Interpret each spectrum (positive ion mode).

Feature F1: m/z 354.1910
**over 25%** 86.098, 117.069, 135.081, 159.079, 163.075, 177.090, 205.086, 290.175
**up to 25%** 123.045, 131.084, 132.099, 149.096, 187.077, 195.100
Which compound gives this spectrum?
C18H28NO6+; most likely C18H27NO6 as [M+H]+. No structure assigned. Class: Carboxylic acids and derivatives. (p = 0.88). RT = 4.3 min.
Peaks:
117.069 C9H9+
135.081 C9H11O+
149.096 C10H13O+
163.075 C10H11O2+
177.090 C11H13O2+
205.086 C12H13O3+
290.175 C17H24NO3+ (CH2O2 + H2O lost)

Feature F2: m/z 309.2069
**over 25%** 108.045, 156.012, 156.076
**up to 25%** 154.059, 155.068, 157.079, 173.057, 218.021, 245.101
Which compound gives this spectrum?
Fragments with one fitting formula: 108.045 C6H6NO+. No formula scored well. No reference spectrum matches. RT = 4.4 min

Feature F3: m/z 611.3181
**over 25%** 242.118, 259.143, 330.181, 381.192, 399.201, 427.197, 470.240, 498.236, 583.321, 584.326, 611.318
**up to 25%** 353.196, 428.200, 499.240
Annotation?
Neutral losses: CO to 583.321. No formula scored well. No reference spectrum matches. RT = 4.4 min

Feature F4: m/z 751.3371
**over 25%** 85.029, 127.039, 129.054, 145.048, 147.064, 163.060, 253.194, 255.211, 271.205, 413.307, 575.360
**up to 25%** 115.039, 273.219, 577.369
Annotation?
Fragments with one fitting formula: 129.054 C6H9O3+, 127.039 C6H7O3+, 115.039 C5H7O3+. No formula scored well. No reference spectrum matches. RT = 4.5 min

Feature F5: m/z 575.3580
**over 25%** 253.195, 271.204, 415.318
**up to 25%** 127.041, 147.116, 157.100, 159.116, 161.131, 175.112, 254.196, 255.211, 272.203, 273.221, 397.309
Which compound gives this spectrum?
Best ion formula, uncertain: C33H51O8+. Class: Steroids and steroid derivatives. (p = 0.87). RT = 4.5 min.
Peaks:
147.116 C11H15+
157.100 C12H13+
159.116 C12H15+
175.112 C12H15O+
253.195 C19H25+
255.211 C19H27+
271.204 C19H27O+
273.221 C19H29O+
397.309 C27H41O2+
415.318 C27H43O3+
Chance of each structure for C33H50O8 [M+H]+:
CC(=O)OCC1CCC2(OC1)OC1CC3C4CCC5CC(OC(C)=O)C(OC(C)=O)CC5(C)C4CCC3(C)C1C2C: 0.13
CC(=O)OC1CCC2(C)C(C1)C(OC(C)=O)CC1C2CCC2(C)C1CC1OC3(OCC(C)CC3OC(C)=O)C(C)C12: 0.05
something else: 0.82

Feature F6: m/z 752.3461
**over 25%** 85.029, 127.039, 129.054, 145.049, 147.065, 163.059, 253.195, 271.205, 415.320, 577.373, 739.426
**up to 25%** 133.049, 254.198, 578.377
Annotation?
Fragments with one fitting formula: 127.039 C6H7O3+. No formula scored well. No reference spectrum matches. RT = 4.5 min

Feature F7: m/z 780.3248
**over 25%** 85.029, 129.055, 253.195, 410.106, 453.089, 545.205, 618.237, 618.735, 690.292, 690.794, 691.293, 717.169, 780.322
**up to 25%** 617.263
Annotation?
Fragments with one fitting formula: 129.055 C6H9O3+, 85.029 C4H5O2+. No formula scored well. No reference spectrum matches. RT = 4.5 min

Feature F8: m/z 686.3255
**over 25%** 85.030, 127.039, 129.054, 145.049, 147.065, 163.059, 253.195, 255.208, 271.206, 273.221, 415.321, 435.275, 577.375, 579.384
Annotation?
Fragments with one fitting formula: 127.039 C6H7O3+. No formula scored well. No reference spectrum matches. RT = 4.5 min

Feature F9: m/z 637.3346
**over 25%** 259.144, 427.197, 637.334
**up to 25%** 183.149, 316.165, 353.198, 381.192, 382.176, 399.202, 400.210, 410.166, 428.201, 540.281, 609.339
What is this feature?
C33H45N6O7+; most likely C33H44N6O7 as [M+H]+. No structure assigned. (p = 0.90). RT = 4.6 min.
Peaks:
183.149 C10H19N2O+
259.144 C15H19N2O2+
316.165 C17H22N3O3+
353.198 C20H25N4O2+
382.176 C21H24N3O4+
399.202 C21H27N4O4+
410.166 C17H24N5O7+
427.197 C22H27N4O5+
540.281 C28H38N5O6+ (C5H7NO lost)
609.339 C32H45N6O6+ (CO lost)
637.334 precursor
Chance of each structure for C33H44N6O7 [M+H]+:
CC(C)CC1NC(=O)C2CCCN2C(=O)C(NC(=O)C2CCC(=O)N2)C(C(C)C)c2ccc3c(c[nH]c3c2)CC(C(=O)O)NC1=O (in silico): 0.07
CCC(C)C1NC(=O)C2CCCN2C(=O)C(NC(=O)C2CCC(=O)N2)C(C(C)C)c2ccc3c(c[nH]c3c2)CC(C(=O)O)NC1=O (in silico): 0.07
something else: 0.86

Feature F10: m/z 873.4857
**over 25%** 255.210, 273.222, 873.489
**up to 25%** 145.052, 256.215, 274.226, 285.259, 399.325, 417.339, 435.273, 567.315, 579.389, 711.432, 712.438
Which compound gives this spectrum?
C44H73O17+; most likely C44H72O17 as [M+H]+. No structure assigned. (p = 0.86). RT = 4.6 min.
Peaks:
255.210 C19H27+
273.222 C19H29O+
399.325 C27H43O2+
435.273 C25H39O6+
567.315 C30H47O10+
579.389 C33H55O8+
711.432 C38H63O12+
712.438 C38H64O12+•
873.489 precursor
Chance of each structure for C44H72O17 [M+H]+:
CC1=C(CCC(C)COC2OC(CO)C(O)C(O)C2O)OC2CC3C4CCC5CC(OC6OC(COC7OCC(O)C(O)C7O)C(O)C(O)C6O)CCC5(C)C4CCC3(C)C12: 0.11
CC1CCC2(OC1)OC1CC3C4CCC5CC(OC6OC(COC7OCC(O)C(O)C7O)C(OC7OC(CO)C(O)C(O)C7O)C(O)C6O)CCC5(C)C4CCC3(C)C1C2C: 0.05
Capsicoside C2, CC1CCC2(OC1)OC1CC3C4CCC5CC(OC6OC(CO)C(OC7OC(CO)C(O)C(OC8OCC(O)C(O)C8O)C7O)C(O)C6O)CCC5(C)C4CCC3(C)C1C2C: 0.03
CC1CCC2(OC1)OC1CC3C4CCC5CC(OC6OC(CO)C(O)C(OC7OCC(O)C(O)C7O)C6OC6OC(CO)C(O)C(O)C6O)CCC5(C)C4CCC3(C)C1C2C: 0.03
something else: 0.78

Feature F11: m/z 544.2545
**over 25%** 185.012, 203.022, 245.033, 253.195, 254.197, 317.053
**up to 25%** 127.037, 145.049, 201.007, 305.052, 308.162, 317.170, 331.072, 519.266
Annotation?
No formula scored well. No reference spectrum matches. RT = 4.7 min

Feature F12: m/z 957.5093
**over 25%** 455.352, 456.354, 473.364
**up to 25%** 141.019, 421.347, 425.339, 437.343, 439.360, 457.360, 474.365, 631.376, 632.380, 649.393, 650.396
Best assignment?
C48H77O19+; most likely C48H76O19 as [M+H]+. No structure assigned. This scan alone may not settle the call. (p = 0.91). RT = 5.1 min.
Peaks:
421.347 C30H45O+
425.339 C29H45O2+
455.352 C30H47O3+
473.364 C30H49O4+
649.393 C36H57O10+

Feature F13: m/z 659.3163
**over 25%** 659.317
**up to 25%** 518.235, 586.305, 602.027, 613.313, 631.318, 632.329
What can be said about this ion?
C33H44N6NaO7+; most likely C33H44N6O7 as [M+Na]+. No structure assigned. This ion alone may not settle the call. (p = 0.85). RT = 5.3 min.
Peaks:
518.235 C26H33N5NaO5+
613.313 C32H42N6NaO5+ (CH2O2 lost)
631.318 C32H44N6NaO6+ (CO lost)
659.317 precursor

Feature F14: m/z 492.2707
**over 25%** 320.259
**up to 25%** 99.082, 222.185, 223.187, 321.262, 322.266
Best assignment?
Candidate ion formulas, none certain: C25H38N3O7+ (88% of fragment height). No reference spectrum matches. RT = 5.6 min

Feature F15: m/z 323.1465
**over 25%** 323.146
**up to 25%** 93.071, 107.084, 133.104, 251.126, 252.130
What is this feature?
Best ion formula, uncertain: C15H24NaO6+. (p = 0.64). RT = 6.0 min.
Peaks:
107.084 C8H11+
251.126 C12H20NaO4+ (C3H4O2 lost)
323.146 precursor
Chance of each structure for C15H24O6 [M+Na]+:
2-[2-(2-prop-2-enoyloxypropoxy)propoxy]propyl prop-2-enoate, C=CC(=O)OCC(C)OCC(C)OCC(C)OC(=O)C=C: 0.07
C=CC(=O)OC(C)COCC(C)OCC(C)OC(=O)C=C: 0.03
something else: 0.90

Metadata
Source given for the study: food metagenome
Acquired on: maXis
Extract: ethanol-water
Method: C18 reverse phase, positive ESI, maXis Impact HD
Material: food
Data set: GFOP - Food - Plate1-26;28
Repository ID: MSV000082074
